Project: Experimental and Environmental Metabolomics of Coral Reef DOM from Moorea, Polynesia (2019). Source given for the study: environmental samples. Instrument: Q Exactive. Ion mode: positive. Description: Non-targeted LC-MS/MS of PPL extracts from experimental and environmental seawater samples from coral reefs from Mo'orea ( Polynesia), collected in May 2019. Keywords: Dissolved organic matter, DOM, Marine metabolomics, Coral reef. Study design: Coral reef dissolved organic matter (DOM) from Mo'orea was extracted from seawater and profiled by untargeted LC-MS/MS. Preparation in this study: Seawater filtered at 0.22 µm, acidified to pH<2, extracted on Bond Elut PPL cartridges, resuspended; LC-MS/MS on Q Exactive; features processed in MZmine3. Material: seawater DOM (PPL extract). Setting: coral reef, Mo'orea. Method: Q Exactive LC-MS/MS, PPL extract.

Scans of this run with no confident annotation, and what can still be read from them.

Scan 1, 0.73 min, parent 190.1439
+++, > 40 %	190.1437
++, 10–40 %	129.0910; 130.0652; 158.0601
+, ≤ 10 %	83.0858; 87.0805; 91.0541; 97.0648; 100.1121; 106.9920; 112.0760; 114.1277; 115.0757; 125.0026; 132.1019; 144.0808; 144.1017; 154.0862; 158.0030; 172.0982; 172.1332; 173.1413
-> Losses from the precursor: H2O to 172.1332. Assigned ions: 129.0910 C7H13O2+, 97.0648 C6H9O+. Ion formula probably C9H20NO3+.

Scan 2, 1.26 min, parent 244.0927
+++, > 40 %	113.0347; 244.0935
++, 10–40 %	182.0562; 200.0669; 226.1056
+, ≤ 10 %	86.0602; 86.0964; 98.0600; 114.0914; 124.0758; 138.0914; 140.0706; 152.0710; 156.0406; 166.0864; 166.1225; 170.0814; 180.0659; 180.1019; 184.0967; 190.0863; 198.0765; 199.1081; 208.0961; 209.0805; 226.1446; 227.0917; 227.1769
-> Ion C9H14N3O5+, likely [M+H]+ of C9H13N3O5; structure open. This scan alone may not settle the call.

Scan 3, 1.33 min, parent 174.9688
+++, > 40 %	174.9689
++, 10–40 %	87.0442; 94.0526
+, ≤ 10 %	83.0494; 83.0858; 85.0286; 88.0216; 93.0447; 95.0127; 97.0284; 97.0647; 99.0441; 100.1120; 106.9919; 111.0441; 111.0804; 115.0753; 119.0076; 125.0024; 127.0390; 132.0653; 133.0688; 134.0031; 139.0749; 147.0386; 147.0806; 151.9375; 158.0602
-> By mass alone: 95.0127 C5H3O2+. No formula scored well. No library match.

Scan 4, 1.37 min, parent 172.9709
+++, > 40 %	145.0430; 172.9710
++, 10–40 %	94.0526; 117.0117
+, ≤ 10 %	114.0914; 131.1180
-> The ion is C5H6BrN2+. This scan alone may not settle the call.

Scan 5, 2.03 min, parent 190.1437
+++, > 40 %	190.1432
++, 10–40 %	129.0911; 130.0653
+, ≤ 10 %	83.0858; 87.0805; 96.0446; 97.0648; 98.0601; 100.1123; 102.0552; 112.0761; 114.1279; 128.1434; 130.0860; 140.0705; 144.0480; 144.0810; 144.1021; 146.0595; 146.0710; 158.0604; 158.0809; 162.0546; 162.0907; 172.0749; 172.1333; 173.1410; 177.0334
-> Losses from the precursor: H2O to 172.1333, C2H6O to 144.1021. Peaks explained: 172.1333 C9H18NO2+, 129.0911 C7H13O2+, 97.0648 C6H9O+. Ion formula probably C9H20NO3+.

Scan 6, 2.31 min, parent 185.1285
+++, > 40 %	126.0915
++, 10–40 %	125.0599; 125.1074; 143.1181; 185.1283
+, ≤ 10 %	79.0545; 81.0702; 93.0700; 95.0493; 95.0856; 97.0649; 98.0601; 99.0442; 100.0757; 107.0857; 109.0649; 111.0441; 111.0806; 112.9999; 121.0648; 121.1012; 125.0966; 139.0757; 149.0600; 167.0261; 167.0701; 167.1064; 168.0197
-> Losses from the precursor: C2H2O to 143.1181, C2H4O2 to 125.1074. Ion C9H17N2O2+, likely [M+H]+ of C9H16N2O2; structure open.
Possible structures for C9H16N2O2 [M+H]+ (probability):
N-[3-(2-oxopyrrolidin-1-yl)propyl]acetamide, CC(=O)NCCCN1CCCC1=O 0.41
not listed 0.59

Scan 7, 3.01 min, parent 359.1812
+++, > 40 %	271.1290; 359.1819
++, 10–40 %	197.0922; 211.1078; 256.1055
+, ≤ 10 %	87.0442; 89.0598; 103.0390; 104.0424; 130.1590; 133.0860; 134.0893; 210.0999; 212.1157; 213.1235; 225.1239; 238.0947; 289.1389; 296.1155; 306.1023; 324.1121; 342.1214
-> Ion formula probably C16H27N2O7+. This scan alone may not settle the call.

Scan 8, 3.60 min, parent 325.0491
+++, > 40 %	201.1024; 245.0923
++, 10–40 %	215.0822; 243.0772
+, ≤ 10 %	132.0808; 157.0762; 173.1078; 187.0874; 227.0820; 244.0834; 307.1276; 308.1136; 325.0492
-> Losses from the precursor: SO3 to 245.0923. By mass alone: 157.0762 C10H9N2+. Formula candidates: C13H13N2O6S+ (72% of fragment height). Top candidate: [M+H]+ of C13H12N2O6S. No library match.
